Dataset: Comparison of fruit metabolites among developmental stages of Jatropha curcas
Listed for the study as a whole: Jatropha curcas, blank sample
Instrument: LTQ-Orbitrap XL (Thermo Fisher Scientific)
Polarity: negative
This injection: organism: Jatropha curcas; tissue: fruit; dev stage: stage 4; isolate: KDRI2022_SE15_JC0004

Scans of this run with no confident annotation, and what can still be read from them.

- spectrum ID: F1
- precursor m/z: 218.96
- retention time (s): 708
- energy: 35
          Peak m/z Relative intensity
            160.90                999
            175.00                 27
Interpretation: Composition C8H5Cl2O3-; not identified further. This scan alone may not settle the call.

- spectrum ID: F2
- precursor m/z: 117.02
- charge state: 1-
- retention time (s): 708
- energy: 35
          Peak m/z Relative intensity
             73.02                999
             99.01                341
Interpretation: Tentative composition C4H5O4-.

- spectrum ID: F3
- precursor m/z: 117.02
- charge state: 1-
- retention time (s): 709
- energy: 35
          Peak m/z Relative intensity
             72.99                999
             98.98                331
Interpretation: C4H5O4-; most likely C4H6O4 as [M-H]-. No structure assigned. This scan alone may not settle the call.
Candidates for C4H6O4 [M-H]-, with the chance of each: Succinic acid, O=C(O)CCC(=O)O, p=0.16; Methylmalonic acid, CC(C(=O)O)C(=O)O, p=0.05; 3-Methoxy-3-oxopropanoic acid, COC(=O)CC(=O)O, p=0.03; not listed, p=0.76

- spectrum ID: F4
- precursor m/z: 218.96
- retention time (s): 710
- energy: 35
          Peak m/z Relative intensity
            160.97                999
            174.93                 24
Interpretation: Composition C8H5Cl2O3-; not identified further. This scan alone may not settle the call.

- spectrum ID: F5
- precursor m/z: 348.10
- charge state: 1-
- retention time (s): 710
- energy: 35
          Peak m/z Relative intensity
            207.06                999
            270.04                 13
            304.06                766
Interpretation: Tentative composition C16H18N3O4S-.

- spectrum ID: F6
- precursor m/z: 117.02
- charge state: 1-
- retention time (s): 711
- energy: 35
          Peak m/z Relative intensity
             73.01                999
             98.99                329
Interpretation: Tentative composition C4H5O4-. This scan alone may not settle the call.

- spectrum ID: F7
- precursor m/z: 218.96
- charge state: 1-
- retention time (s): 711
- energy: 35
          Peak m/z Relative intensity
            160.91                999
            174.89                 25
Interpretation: Composition C8H5Cl2O3-; not identified further. This scan alone may not settle the call.

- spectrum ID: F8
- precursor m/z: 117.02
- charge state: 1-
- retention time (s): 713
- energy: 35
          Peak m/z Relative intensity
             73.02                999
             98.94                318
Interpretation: Composition C4H5O4-; not identified further. This scan alone may not settle the call.

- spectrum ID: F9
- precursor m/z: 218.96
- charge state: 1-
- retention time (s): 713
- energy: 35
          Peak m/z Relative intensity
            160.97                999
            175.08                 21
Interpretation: Tentative composition C8H5Cl2O3-. This scan alone may not settle the call.

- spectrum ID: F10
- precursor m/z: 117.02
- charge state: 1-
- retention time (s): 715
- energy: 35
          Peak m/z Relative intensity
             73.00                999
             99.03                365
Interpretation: Tentative composition C4H5O4-. This scan alone may not settle the call.

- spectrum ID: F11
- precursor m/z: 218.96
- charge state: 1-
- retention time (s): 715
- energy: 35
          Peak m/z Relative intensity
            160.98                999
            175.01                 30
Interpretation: Tentative composition C8H5Cl2O3-. This scan alone may not settle the call.

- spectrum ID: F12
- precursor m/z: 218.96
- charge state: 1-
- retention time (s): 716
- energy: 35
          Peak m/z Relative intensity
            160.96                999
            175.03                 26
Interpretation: Composition C8H5Cl2O3-; not identified further.

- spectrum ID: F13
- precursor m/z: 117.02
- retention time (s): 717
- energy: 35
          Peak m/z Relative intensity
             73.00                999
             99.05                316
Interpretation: Tentative composition C4H5O4-.

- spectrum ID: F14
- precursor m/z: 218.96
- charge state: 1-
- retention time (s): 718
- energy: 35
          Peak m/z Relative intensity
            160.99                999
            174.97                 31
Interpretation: Tentative composition C8H5Cl2O3-.

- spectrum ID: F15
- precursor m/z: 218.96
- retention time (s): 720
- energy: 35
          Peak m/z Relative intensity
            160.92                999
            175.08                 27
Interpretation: Tentative composition C8H5Cl2O3-. This scan alone may not settle the call.

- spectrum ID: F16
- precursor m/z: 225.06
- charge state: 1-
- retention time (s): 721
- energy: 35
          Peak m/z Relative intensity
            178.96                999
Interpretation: Tentative composition C7H13O8-. Another ion of the same compound would help confirm this.

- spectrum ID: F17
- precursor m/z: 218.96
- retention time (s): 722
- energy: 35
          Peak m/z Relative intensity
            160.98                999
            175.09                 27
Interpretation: Tentative composition C8H5Cl2O3-.

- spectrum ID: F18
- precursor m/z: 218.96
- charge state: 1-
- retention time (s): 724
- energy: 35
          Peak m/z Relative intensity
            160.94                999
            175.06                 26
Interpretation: Tentative composition C8H5Cl2O3-.

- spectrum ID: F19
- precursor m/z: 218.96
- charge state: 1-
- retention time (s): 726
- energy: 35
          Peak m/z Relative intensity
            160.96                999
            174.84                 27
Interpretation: Composition C8H5Cl2O3-; not identified further. This scan alone may not settle the call.

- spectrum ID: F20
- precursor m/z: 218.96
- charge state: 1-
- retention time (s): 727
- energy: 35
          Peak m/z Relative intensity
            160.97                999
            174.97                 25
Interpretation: Tentative composition C8H5Cl2O3-.

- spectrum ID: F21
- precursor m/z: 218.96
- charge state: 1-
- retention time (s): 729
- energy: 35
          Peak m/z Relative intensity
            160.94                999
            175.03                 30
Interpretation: Tentative composition C8H5Cl2O3-. This scan alone may not settle the call.

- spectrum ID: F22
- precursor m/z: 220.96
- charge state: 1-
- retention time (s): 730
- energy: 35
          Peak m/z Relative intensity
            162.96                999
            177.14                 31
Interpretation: Composition C8H5Cl2O3-; not identified further. The selected precursor is its M+2 isotope peak.

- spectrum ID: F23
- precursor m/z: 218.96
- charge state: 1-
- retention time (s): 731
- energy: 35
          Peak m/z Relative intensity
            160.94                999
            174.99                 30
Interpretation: Composition C8H5Cl2O3-; not identified further. This scan alone may not settle the call.

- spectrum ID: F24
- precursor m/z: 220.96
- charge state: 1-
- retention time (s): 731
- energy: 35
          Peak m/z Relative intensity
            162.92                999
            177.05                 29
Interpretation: Likely inorganic or metal-containing ion. This scan alone may not settle the call.

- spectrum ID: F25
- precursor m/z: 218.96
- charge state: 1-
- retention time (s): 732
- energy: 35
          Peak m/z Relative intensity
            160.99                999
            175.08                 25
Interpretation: Tentative composition C8H5Cl2O3-. This scan alone may not settle the call.
